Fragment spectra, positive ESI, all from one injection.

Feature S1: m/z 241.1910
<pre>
109.0649 [0.15] C7H9O+
109.1012 [0.05] C8H13+
136.1129 [0.05] C9H14N+
137.0963 [0.42] C9H13O+
154.1228 [1.00] C9H16NO+ loss of C4H9NO
178.1228 [0.04] C11H16NO+ loss of C2H9NO
196.1334 [0.82] C11H18NO2+ loss of C2H7N
</pre>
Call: Ion C13H25N2O2+, likely [M+H]+ of C13H24N2O2; structure open. Confidence 0.83. Observed at 141 s.

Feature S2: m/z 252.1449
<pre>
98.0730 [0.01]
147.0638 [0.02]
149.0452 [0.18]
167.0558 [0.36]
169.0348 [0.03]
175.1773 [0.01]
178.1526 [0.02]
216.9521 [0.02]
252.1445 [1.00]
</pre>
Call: Likely siloxane background ion. Confidence 0.95. Observed at 143 s.

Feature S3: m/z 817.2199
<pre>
81.0337 [0.02]
91.0544 [0.03]
119.0493 [0.08] C8H7O+
147.0441 [0.11] C9H7O2+
175.0392 [0.40] C10H7O3+
207.0654 [1.00] C11H11O4+
287.0551 [0.03]
299.0549 [0.22] C16H11O6+
311.0552 [0.02]
325.0703 [0.04]
329.0657 [0.34] C17H13O7+
339.0870 [0.03]
351.1078 [0.06] C17H19O8+
353.0661 [0.15] C19H13O7+
365.0659 [0.03]
369.1185 [0.03]
377.0660 [0.03]
383.0767 [0.07] C20H15O8+
395.0767 [0.06] C21H15O8+
413.0873 [0.06] C21H17O9+
431.0975 [0.07] C21H19O10+
449.1083 [0.09] C21H21O11+
</pre>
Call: [M+H]+ of C38H40O20; a weak lead is 7-O-(6-sinapoylglucosyl)isoorientin, COc1cc(C=CC(=O)OCC2OC(Oc3cc4oc(-c5ccc(O)c(O)c5)cc(=O)c4c(O)c3C3OC(CO)C(O)C(O)C3O)C(O)C(O)C2O)cc(OC)c1O or something close to it. Class: Flavonoids. Confidence 0.53. Observed at 144 s.
Ranked candidates for C38H40O20 [M+H]+: 7-O-(6-sinapoylglucosyl)isoorientin, COc1cc(C=CC(=O)OCC2OC(Oc3cc4oc(-c5ccc(O)c(O)c5)cc(=O)c4c(O)c3C3OC(CO)C(O)C(O)C3O)C(O)C(O)C2O)cc(OC)c1O: 0.27; something else: 0.73

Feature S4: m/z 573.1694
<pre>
108.9809 [0.02]
118.0164 [0.02]
146.9672 [0.02]
152.0705 [0.02] C8H10NO2+
191.0299 [0.02] C5H7N2O6+
194.0814 [0.04] C10H12NO3+
224.0506 [0.02]
294.7698 [0.02]
307.1980 [0.02]
351.0956 [0.02] C17H16N2NaO5+
361.0797 [0.03] C18H14N2NaO5+
379.0907 [0.39] C18H16N2NaO6+
397.1005 [0.15] C18H18N2NaO7+
541.1462 [0.08]
573.1703 [1.00] C25H30N2NaO12+ (precursor)
</pre>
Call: Ion C25H30N2NaO12+, likely [M+Na]+ of C25H30N2O12; structure open. Another ion of the same compound would help confirm this. Confidence 0.74. Observed at 145 s.

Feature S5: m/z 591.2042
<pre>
95.0104 [0.03] C3H4NaO2+
113.0210 [0.04] C3H6NaO3+
185.0421 [0.14] C6H10NaO5+
201.0367 [0.04] C6H10NaO6+
203.0527 [0.06] C6H12NaO6+
217.0483 [0.02] C10H10NaO4+
232.0710 [0.28] C11H13NaO4+•
252.0470 [0.02]
365.1216 [0.03] C16H22NaO8+
381.1129 [0.02]
407.1307 [0.04] C18H24NaO9+
591.2050 [1.00] C27H36NaO13+ (precursor)
</pre>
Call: Ion C27H36NaO13+, likely [M+Na]+ of C27H36O13; structure open. Confidence 0.96. Observed at 145 s.
Ranked candidates for C27H36O13 [M+Na]+: Guaiacylglycerol beta-sinapyl ether 7-O-glucoside, COc1cc(C(OC2OC(CO)C(O)C(O)C2O)C(CO)Oc2c(OC)cc(C=CCO)cc2OC)ccc1O: 0.11; COc1cc(C(O)C(COC2OC(CO)C(O)C(O)C2O)Oc2c(OC)cc(C=CCO)cc2OC)ccc1O: 0.07; Citrusin B, COc1cc(C(O)C(CO)Oc2c(OC)cc(C=CCO)cc2OC)ccc1OC1OC(CO)C(O)C(O)C1O: 0.06; something else: 0.76

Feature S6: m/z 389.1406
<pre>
188.0341 [0.04]
209.1542 [0.02]
227.0530 [0.04] C8H12NaO6+
227.1641 [0.03]
303.1412 [0.18] C12H24NaO7+ loss of C3H2O3
327.1415 [0.04] C14H24NaO7+ loss of CH2O3
345.1523 [0.89] C14H26NaO8+ loss of CO2
357.1067 [0.03]
389.1416 [1.00] C15H26NaO10+ (precursor)
</pre>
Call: Ion formula probably C15H26NaO10+. Confidence 0.51. Observed at 145 s.

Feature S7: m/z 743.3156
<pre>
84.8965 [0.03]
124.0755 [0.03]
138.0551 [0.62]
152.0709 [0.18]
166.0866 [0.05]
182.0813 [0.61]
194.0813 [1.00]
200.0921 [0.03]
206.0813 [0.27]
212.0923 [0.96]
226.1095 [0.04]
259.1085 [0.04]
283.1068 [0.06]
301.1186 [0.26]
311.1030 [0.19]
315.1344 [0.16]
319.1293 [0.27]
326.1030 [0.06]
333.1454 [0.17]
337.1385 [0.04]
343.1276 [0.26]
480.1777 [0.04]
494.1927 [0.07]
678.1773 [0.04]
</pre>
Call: Small ions: 152.0709 C8H10NO2+, 138.0551 C7H8NO2+. Formula: undetermined. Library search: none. Observed at 146 s.

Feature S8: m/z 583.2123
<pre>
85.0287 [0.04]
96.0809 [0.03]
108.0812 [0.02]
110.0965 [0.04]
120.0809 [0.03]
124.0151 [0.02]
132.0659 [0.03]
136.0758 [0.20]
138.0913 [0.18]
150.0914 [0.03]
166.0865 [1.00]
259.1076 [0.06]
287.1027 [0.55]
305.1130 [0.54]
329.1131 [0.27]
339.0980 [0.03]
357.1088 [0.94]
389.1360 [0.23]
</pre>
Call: Small ions: 138.0913 C8H12NO+, 136.0758 C8H10NO+. Commonly read as 136.0758 (tyrosine immonium), though other structures fit. Formula: undetermined. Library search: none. Observed at 147 s.

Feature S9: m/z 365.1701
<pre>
152.0708 [0.26] C8H10NO2+
166.0866 [0.34] C9H12NO2+
194.0813 [1.00] C10H12NO3+
212.0920 [0.86] C10H14NO4+
241.0983 [0.05]
255.1128 [0.25] C15H15N2O2+
283.1071 [0.05] C16H15N2O3+ loss of C2H10O3
301.1186 [0.06] C16H17N2O4+ loss of C2H8O2
</pre>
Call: Ion formula probably C18H25N2O6+. Confidence 0.84. Observed at 149 s.

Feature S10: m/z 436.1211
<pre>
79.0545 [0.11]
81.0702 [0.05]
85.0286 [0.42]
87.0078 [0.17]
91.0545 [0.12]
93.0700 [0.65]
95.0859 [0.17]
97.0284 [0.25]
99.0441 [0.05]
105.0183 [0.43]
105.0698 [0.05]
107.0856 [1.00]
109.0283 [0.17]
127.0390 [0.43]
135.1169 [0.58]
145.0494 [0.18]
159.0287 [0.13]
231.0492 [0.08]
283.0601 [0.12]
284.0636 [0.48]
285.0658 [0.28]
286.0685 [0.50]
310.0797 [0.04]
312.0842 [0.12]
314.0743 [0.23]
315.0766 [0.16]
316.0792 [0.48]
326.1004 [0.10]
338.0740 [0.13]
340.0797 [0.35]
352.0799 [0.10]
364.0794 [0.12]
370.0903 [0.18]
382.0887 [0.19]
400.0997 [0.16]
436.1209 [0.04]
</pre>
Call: Probably not a sample metabolite as such: iron adduct ion, FeC17H32O7S+. A better scan would help confirm this. Confidence 0.71. Observed at 150 s.

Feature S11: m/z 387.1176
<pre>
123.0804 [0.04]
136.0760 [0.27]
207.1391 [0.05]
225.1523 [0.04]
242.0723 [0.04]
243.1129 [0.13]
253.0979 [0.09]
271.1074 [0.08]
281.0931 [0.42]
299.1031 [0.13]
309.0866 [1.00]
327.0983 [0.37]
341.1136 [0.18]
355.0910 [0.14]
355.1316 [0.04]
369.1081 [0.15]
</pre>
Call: Neutral losses: CH4O to 355.0910. Small ions: 136.0760 C8H10NO+. Commonly read as 136.0760 (tyrosine immonium), though other structures fit. Tentative formulas, best first: C17H20N2NaO7+ (score 0.47, explains 77%). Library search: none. Observed at 151 s.

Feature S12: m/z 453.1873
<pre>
136.0758 [0.09] C8H10NO+
142.0504 [0.08] C6H8NO3+
163.0393 [0.14] C9H7O3+
190.0863 [0.16] C11H12NO2+
194.1177 [0.17] C11H16NO2+
204.1027 [0.12] C12H14NO2+
206.0815 [0.67] C11H12NO3+
207.0890 [0.11] C11H13NO3+•
220.0975 [0.11] C12H14NO3+
221.1047 [0.32] C12H15NO3+•
222.1128 [0.88] C12H16NO3+
223.0868 [0.09] C14H11N2O+
234.1013 [0.06]
238.1072 [0.11] C12H16NO4+
241.0979 [0.07] C14H13N2O2+
245.0924 [0.55] C13H13N2O3+
251.0817 [0.12]
252.1236 [0.12] C13H18NO4+
253.1306 [0.17] C13H19NO4+•
254.1389 [0.93] C13H20NO4+
255.0768 [0.06]
266.0692 [0.07]
267.0772 [0.10]
269.0924 [0.17]
273.0866 [0.25] C14H13N2O4+
279.0761 [0.15]
286.0952 [0.08]
297.0869 [0.91]
301.1183 [1.00] C16H17N2O4+
305.1129 [0.08] C15H17N2O5+
325.0823 [0.27]
329.1133 [0.46]
357.1086 [0.75] C18H17N2O6+ loss of C3H12O3
361.1396 [0.09] C18H21N2O6+ loss of C3H8O3
389.1348 [0.86] C19H21N2O7+ loss of C2H8O2
421.1606 [0.08] C20H25N2O8+ loss of CH4O
</pre>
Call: Ion formula probably C21H29N2O9+. Confidence 0.59. Observed at 151 s.

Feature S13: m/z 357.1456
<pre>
136.0763 [0.03]
172.0393 [0.40] C10H6NO2+
193.8778 [0.02]
204.0658 [1.00] C11H10NO3+
357.1461 [0.02] C19H21N2O5+ (precursor)
</pre>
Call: Ion C19H21N2O5+, likely [M+H]+ of C19H20N2O5; structure open. Confidence 0.76. Observed at 151 s.

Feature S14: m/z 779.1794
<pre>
104.1238 [0.01]
105.0142 [0.01]
135.0442 [0.01]
145.0284 [0.01]
163.0392 [0.13] C9H7O3+
258.1384 [0.01]
305.0413 [0.09] C16H10NaO5+
335.0536 [0.05] C17H12NaO6+
347.0522 [0.01]
365.0649 [0.04]
386.9018 [0.01]
391.7749 [0.01]
401.0623 [0.01] C21H14NaO7+
419.0740 [0.08] C21H16NaO8+
437.0842 [0.36] C21H18NaO9+
455.0963 [0.12]
616.4291 [0.01]
659.1442 [0.07]
689.1481 [0.01] C33H30NaO15+ loss of C3H6O3
779.1801 [1.00] C36H36NaO18+ (precursor)
</pre>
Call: [M+Na]+ of C36H36O18; a weak lead is Isovitexin 7-O-(6'''-caffeoyl)-glucopyranoside, O=C(C=Cc1ccc(O)c(O)c1)OCC1OC(Oc2cc3oc(-c4ccc(O)cc4)cc(=O)c3c(O)c2C2OC(CO)C(O)C(O)C2O)C(O)C(O)C1O or something close to it. Confidence 0.53. Observed at 153 s.
Ranked candidates for C36H36O18 [M+Na]+: Isovitexin 7-O-(6'''-caffeoyl)-glucopyranoside, O=C(C=Cc1ccc(O)c(O)c1)OCC1OC(Oc2cc3oc(-c4ccc(O)cc4)cc(=O)c3c(O)c2C2OC(CO)C(O)C(O)C2O)C(O)C(O)C1O: 0.13; O=C(C=Cc1ccc(O)c(O)c1)OCC1OC(OC2C(c3c(O)cc4oc(-c5ccc(O)cc5)cc(=O)c4c3O)OC(CO)C(O)C2O)C(O)C(O)C1O: 0.06; something else: 0.81

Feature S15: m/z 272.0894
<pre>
84.0810 [0.11] C5H10N+
106.0629 [0.31] C5H9NNa+
134.0577 [0.01]
161.0212 [0.34] C7H6NaO3+
254.0778 [0.03]
272.0894 [1.00] C13H15NNaO4+ (precursor)
</pre>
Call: Ion C13H15NNaO4+, likely [M+Na]+ of C13H15NO4; structure open. Confidence 0.78. Observed at 153 s.
Ranked candidates for C13H15NO4 [M+Na]+: 1-(3-hydroxybenzoyl)piperidine-2-carboxylic acid, O=C(O)C1CCCCN1C(=O)c1cccc(O)c1: 0.17; something else: 0.83

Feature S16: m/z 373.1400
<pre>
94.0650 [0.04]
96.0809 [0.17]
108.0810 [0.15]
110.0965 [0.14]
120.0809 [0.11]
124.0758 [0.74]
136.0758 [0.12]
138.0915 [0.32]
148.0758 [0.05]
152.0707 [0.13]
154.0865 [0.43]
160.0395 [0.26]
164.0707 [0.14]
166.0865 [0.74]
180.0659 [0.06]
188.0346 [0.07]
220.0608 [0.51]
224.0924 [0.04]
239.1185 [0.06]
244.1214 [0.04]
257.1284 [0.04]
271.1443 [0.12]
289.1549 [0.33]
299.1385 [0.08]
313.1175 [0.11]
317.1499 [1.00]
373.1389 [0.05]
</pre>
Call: Likely metal adduct ion. Confidence 0.62. Observed at 155 s.

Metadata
Source: Cucumis melo (melon)
Mass spectrometer: Q Exactive
Material: leaves
Time: 5 days
Treatment: Bacillus subtilis triple mutant alone
Title: bacterized leaves
MassIVE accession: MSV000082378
